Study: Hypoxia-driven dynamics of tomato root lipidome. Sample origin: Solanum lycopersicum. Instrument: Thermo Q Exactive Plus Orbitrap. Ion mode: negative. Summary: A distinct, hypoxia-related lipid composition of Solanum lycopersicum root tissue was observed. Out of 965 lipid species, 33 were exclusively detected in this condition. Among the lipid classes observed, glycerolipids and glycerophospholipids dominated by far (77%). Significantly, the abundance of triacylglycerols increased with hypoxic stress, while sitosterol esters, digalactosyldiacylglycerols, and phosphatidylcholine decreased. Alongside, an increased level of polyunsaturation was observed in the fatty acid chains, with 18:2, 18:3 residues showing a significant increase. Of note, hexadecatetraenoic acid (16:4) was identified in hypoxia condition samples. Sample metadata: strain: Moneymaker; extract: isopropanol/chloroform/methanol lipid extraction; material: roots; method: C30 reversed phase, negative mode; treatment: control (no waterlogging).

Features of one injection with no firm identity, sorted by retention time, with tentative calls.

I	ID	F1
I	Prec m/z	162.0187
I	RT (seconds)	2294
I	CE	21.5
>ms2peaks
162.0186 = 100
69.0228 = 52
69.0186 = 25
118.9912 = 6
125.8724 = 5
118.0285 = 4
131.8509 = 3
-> Likely inorganic or metal-containing ion. This scan alone may not settle the call. Estimated probability 0.78.

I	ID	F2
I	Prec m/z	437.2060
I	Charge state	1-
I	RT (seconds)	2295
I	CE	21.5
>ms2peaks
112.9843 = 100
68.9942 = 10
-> Best ion formula, uncertain: C23H30N2NaO5-. Another ion of the same compound would help confirm this.

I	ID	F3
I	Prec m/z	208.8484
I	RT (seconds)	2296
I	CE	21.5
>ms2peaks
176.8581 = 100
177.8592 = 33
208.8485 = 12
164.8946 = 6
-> Likely inorganic or metal-containing ion. Estimated probability 0.80.

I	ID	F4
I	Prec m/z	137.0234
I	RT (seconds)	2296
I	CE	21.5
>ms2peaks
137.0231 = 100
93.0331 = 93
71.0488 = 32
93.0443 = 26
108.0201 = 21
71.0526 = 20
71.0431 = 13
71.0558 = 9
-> Neutral losses: CO2 to 93.0331. No confident formula. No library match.

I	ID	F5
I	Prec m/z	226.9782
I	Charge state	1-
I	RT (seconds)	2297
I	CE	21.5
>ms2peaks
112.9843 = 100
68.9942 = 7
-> Likely inorganic or metal-containing ion. This scan alone may not settle the call. Estimated probability 0.78.

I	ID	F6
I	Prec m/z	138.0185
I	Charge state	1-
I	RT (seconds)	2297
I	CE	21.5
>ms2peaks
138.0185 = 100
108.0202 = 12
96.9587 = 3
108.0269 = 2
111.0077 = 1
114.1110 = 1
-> Likely inorganic or metal-containing ion. This scan alone may not settle the call. Estimated probability 0.78.

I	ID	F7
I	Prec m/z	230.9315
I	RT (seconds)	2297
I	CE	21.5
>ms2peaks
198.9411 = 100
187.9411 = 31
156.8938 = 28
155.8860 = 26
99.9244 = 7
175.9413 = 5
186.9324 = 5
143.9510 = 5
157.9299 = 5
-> Likely inorganic or metal-containing ion. Estimated probability 0.80.

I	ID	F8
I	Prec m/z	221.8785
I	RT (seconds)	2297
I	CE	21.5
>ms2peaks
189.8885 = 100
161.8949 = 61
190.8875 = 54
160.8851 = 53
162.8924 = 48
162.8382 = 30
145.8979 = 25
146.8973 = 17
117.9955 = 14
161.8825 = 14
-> Likely inorganic or metal-containing ion. Estimated probability 0.80.

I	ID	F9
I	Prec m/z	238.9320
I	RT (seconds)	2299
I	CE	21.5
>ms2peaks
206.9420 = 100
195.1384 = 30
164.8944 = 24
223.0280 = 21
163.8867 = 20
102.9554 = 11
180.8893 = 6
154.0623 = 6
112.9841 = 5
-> Likely inorganic or metal-containing ion. Estimated probability 0.80.

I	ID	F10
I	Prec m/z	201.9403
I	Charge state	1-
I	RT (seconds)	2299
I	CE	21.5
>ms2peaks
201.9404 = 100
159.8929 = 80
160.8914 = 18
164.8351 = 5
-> Likely inorganic or metal-containing ion. Estimated probability 0.80.

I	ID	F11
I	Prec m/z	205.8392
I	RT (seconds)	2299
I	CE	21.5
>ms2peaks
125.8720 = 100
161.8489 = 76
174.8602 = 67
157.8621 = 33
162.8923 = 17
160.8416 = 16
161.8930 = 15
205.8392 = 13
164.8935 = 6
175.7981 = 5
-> Likely inorganic or metal-containing ion. Estimated probability 0.80.

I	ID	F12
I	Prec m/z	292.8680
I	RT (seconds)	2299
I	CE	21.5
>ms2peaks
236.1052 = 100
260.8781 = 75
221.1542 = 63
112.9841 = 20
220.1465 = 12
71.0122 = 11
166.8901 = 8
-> Likely inorganic or metal-containing ion. This scan alone may not settle the call. Estimated probability 0.78. The spectrum may be mixed.

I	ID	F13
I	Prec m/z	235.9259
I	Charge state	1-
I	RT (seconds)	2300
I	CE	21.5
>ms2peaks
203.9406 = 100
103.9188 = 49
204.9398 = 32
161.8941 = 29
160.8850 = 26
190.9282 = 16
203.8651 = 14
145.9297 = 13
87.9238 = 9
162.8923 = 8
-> Likely inorganic or metal-containing ion. Estimated probability 0.80.

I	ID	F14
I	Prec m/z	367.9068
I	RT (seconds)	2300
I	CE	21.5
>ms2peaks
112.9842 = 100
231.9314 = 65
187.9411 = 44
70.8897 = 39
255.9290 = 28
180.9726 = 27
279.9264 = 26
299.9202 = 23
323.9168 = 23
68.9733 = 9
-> Likely inorganic or metal-containing ion. Estimated probability 0.80.

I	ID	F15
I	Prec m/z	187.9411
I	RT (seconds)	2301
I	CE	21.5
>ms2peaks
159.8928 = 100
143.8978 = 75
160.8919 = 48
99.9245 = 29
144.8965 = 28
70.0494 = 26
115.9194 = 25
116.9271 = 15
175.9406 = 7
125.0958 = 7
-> Likely inorganic or metal-containing ion. Estimated probability 0.80. The spectrum may be mixed.
